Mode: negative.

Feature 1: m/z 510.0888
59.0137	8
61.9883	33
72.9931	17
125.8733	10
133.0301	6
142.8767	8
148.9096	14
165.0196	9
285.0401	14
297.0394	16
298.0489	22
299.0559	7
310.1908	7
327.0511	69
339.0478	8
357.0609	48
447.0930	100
Tentative composition C21H20NO14-. CE 27.5.

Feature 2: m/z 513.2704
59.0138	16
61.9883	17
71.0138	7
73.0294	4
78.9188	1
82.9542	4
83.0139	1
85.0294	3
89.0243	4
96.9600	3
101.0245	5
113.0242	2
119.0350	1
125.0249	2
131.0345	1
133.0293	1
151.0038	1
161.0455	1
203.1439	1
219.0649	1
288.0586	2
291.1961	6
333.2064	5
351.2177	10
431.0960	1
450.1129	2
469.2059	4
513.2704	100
The ion is C26H41O10-. Estimated probability 0.94. CE 27.5.
Peaks:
- 59.0138 = C2H3O2-
- 71.0138 = C3H3O2-
- 73.0294 = C3H5O2-
- 83.0139 = C4H3O2-
- 85.0294 = C4H5O2-
- 89.0243 = C3H5O3-
- 101.0245 = C4H5O3-
- 113.0242 = C5H5O3-
- 119.0350 = C4H7O4-
- 125.0249 = C6H5O3-
- 131.0345 = C5H7O4-
- 133.0293 = C8H5O2-
- 161.0455 = C6H9O5-
- 203.1439 = C14H19O-
- 291.1961 = C18H27O3-
- 351.2177 = C20H31O5-
- 513.2704 = C26H41O10- precursor

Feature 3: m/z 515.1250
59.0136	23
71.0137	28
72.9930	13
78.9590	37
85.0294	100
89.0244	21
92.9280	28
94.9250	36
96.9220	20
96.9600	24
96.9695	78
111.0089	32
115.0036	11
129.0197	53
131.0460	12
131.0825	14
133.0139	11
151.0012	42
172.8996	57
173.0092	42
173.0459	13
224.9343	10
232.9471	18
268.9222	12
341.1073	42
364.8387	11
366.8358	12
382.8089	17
Tentative composition C18H27O17-. Much of the strong signal is not assigned to this ion. CE 27.5.

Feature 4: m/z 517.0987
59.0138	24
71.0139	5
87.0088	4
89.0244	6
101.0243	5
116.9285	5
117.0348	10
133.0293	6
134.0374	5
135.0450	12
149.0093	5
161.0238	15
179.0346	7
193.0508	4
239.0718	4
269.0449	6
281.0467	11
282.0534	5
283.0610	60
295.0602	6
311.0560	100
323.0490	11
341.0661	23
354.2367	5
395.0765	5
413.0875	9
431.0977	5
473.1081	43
[M-H]- of C24H22O13; best candidate, uncertain: O=C(O)CC(=O)OCC1OC(c2c(O)cc(O)c3c(=O)cc(-c4ccc(O)cc4)oc23)C(O)C(O)C1O. Estimated probability 0.58. CE 27.5.
Peaks:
- 59.0138 = C2H3O2-
- 71.0139 = C3H3O2-
- 87.0088 = C3H3O3-
- 89.0244 = C3H5O3-
- 101.0243 = C4H5O3-
- 117.0348 = C8H5O-
- 133.0293 = C8H5O2-
- 135.0450 = C8H7O2-
- 149.0093 = C4H5O6-
- 161.0238 = C9H5O3-
- 179.0346 = C9H7O4-
- 193.0508 = C10H9O4-
- 239.0718 = C15H11O3-
- 281.0467 = C16H9O5-
- 283.0610 = C16H11O5-
- 311.0560 = C17H11O6-
- 341.0661 = C18H13O7-
- 395.0765 = C21H15O8-
- 413.0875 = C21H17O9-
- 431.0977 = C21H19O10- loss of C3H2O3
Chance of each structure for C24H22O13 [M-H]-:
- O=C(O)CC(=O)OCC1OC(c2c(O)cc(O)c3c(=O)cc(-c4ccc(O)cc4)oc23)C(O)C(O)C1O 0.58
- none of these 0.42

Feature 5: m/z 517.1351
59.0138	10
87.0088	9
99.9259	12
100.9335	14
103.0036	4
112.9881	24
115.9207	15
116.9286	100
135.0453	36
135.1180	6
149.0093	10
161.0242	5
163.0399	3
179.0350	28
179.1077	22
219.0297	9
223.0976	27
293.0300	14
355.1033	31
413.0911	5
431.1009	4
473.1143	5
C25H25O12-; most likely C25H26O12 as [M-H]-. No structure assigned. Estimated probability 0.99. CE 27.5.
Peaks:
- 59.0138 = C2H3O2-
- 87.0088 = C3H3O3-
- 112.9881 = C4HO4-
- 135.0453 = C8H7O2-
- 135.1180 = C10H15-
- 149.0093 = C4H5O6-
- 161.0242 = C9H5O3-
- 179.0350 = C9H7O4-
- 179.1077 = C11H15O2-
- 219.0297 = C11H7O5-
- 223.0976 = C12H15O4-
- 293.0300 = C13H9O8-
- 355.1033 = C16H19O9-

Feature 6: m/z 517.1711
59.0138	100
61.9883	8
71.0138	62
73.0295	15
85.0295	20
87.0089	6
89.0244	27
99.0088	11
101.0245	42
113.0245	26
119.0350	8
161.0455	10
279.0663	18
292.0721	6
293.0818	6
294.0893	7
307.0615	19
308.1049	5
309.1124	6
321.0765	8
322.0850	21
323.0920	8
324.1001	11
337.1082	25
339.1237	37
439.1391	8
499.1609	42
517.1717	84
Tentative composition C26H29O11-. Estimated probability 0.85. CE 27.5.
Peaks:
- 59.0138 = C2H3O2-
- 71.0138 = C3H3O2-
- 73.0295 = C3H5O2-
- 85.0295 = C4H5O2-
- 87.0089 = C3H3O3-
- 89.0244 = C3H5O3-
- 99.0088 = C4H3O3-
- 101.0245 = C4H5O3-
- 113.0245 = C5H5O3-
- 119.0350 = C4H7O4-
- 161.0455 = C6H9O5-
- 279.0663 = C17H11O4-
- 293.0818 = C18H13O4-
- 307.0615 = C18H11O5-
- 321.0765 = C19H13O5-
- 322.0850 = C19H14O5-•
- 323.0920 = C19H15O5-
- 324.1001 = C19H16O5-•
- 337.1082 = C20H17O5-
- 339.1237 = C20H19O5-
- 439.1391 = C24H23O8- loss of C2H6O3
- 499.1609 = C26H27O10- loss of H2O
- 517.1717 = C26H29O11- precursor

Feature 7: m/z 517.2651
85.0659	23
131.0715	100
Candidate ion formulas, none certain: C25H41O11-, score 0.87. Under C25H41O11-: fragment formulas: 131.0715 C6H11O3-, 85.0659 C5H9O-. CE 27.5.

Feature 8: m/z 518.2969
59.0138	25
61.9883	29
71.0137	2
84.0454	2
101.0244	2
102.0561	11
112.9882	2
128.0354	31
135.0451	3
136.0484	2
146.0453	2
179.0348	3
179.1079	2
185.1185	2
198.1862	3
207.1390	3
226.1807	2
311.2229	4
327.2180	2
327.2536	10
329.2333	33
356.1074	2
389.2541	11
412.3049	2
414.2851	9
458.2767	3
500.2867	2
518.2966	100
Tentative composition C25H44NO10-. Estimated probability 0.83. CE 27.5.
Peaks:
- 59.0138 = C2H3O2-
- 71.0137 = C3H3O2-
- 84.0454 = C4H6NO-
- 101.0244 = C4H5O3-
- 102.0561 = C4H8NO2-
- 112.9882 = C4HO4-
- 128.0354 = C5H6NO3-
- 135.0451 = C8H7O2-
- 146.0453 = C5H8NO4-
- 179.0348 = C9H7O4-
- 179.1079 = C11H15O2-
- 185.1185 = C10H17O3-
- 198.1862 = C12H24NO-
- 207.1390 = C13H19O2-
- 226.1807 = C13H24NO2-
- 311.2229 = C18H31O4-
- 327.2180 = C18H31O5-
- 327.2536 = C19H35O4-
- 329.2333 = C18H33O5-
- 389.2541 = C20H37O7-
- 458.2767 = C23H40NO8- loss of C2H4O2
- 500.2867 = C25H42NO9- loss of H2O
- 518.2966 = C25H44NO10- precursor

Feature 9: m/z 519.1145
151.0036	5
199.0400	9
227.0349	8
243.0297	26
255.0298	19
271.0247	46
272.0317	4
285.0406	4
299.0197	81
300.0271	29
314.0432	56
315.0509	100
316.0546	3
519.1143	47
[M-H]- of C24H24O13; a weak lead is isorhamnetin 3-(6''-acetylgalactoside), COc1cc(-c2oc3cc(O)cc(O)c3c(=O)c2OC2OC(COC(C)=O)C(O)C(O)C2O)ccc1O or something close to it. Likely class: Flavonoids. Estimated probability 0.52. CE 27.5.
Peaks:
- 199.0400 = C12H7O3-
- 227.0349 = C13H7O4-
- 243.0297 = C13H7O5-
- 285.0406 = C15H9O6-
- 300.0271 = C15H8O7-•
- 314.0432 = C16H10O7-•
- 315.0509 = C16H11O7-
- 519.1143 = C24H23O13- precursor
Chance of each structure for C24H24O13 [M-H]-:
- isorhamnetin 3-(6''-acetylgalactoside), COc1cc(-c2oc3cc(O)cc(O)c3c(=O)c2OC2OC(COC(C)=O)C(O)C(O)C2O)ccc1O 0.20
- none of these 0.80

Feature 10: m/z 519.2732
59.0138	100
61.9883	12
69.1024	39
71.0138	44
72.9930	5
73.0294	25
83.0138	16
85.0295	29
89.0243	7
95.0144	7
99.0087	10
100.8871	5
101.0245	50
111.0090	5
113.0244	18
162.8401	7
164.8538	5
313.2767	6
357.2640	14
Candidate ion formulas, none certain: C25H44O9P-, score 0.83. Under C25H44O9P-: fragments: 357.2640 C20H37O5-, 113.0244 C5H5O3-, 111.0090 C5H3O3-, 101.0245 C4H5O3-, 99.0087 C4H3O3-, 95.0144 C5H3O2-, 89.0243 C3H5O3-, 85.0295 C4H5O2-, 83.0138 C4H3O2-, 73.0294 C3H5O2-, 72.9930 C2HO3-, 71.0138 C3H3O2-, 59.0138 C2H3O2-. CE 27.5.

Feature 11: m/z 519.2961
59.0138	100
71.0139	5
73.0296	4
Candidate ion formulas, none certain: C29H43O8-, score 0.89. Top candidate: [M-H]- of C29H44O8. Under C29H43O8-: fragment formulas: 73.0296 C3H5O2-, 71.0139 C3H3O2-, 59.0138 C2H3O2-. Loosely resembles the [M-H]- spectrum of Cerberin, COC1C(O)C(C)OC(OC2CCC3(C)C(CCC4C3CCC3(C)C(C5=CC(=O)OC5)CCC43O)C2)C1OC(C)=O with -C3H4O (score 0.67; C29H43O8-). CE 27.5.

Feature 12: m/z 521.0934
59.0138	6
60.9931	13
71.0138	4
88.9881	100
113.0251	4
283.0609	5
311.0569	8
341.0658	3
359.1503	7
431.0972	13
Tentative composition C23H21O14-. Estimated probability 0.52. CE 27.5.
Peaks:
- 59.0138 = C2H3O2-
- 60.9931 = CHO3-
- 88.9881 = C2HO4-
- 113.0251 = C5H5O3-
- 283.0609 = C16H11O5-
- 311.0569 = C17H11O6-

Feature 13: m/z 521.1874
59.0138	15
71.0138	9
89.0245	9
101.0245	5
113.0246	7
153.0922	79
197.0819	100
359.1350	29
[M-H]- of C22H34O14; a weak lead is CC1CCC2C(C(=O)O)=COC(OC3OC(COC4OC(CO)C(O)C(O)C4O)C(O)C(O)C3O)C12 or something close to it. Estimated probability 0.52. CE 27.5.
Peaks:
- 59.0138 = C2H3O2-
- 71.0138 = C3H3O2-
- 89.0245 = C3H5O3-
- 101.0245 = C4H5O3-
- 113.0246 = C5H5O3-
- 153.0922 = C9H13O2-
- 197.0819 = C10H13O4-
- 359.1350 = C16H23O9-

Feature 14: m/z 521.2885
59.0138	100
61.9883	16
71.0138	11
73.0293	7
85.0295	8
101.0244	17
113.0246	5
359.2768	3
Low-mass fragments fit 101.0244 C4H5O3-, 85.0295 C4H5O2-, 73.0293 C3H5O2-, 71.0138 C3H3O2-, 59.0138 C2H3O2-. CE 27.5.

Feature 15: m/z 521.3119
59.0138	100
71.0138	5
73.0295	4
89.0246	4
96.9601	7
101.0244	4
Candidate ion formulas, none certain: C29H45O8-, score 0.88. Top candidate: [M-H]- of C29H46O8. Under C29H45O8-: assigned ions: 73.0295 C3H5O2-, 71.0138 C3H3O2-, 59.0138 C2H3O2-. CE 27.5.

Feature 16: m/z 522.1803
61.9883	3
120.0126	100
Candidate ion formulas, none certain: C25H32NO9S-, score 0.87. Top candidate: [M-H]- of C25H33NO9S. CE 27.5.

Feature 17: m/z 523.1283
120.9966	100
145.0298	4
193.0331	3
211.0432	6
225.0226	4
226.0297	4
C24H27O11S-; most likely C24H28O11S as [M-H]-. No structure assigned. Estimated probability 0.78. CE 27.5.
Peaks:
- 120.9966 = C3H5O3S-
- 145.0298 = C9H5O2-
- 211.0432 = C10H11O3S-

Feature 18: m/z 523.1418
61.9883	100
Candidate ion formulas, none certain: C19H27N2O15-, score 0.84. CE 27.5.

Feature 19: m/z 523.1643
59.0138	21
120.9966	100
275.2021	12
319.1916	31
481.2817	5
Candidate ion formulas, none certain: C25H31O10S-, score 0.64. Top candidate: [M-H]- of C25H32O10S. Under C25H31O10S-: assigned ions: 319.1916 C19H27O4-, 275.2021 C18H27O2-, 120.9966 C3H5O3S-, 59.0138 C2H3O2-. CE 27.5.

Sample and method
Source given for the study: Sagittaria trifolia
Acquired on: Q Exactive
Data set: Reference metabolome of Sagittaria trifolia, several tissues, redundant spectra removed
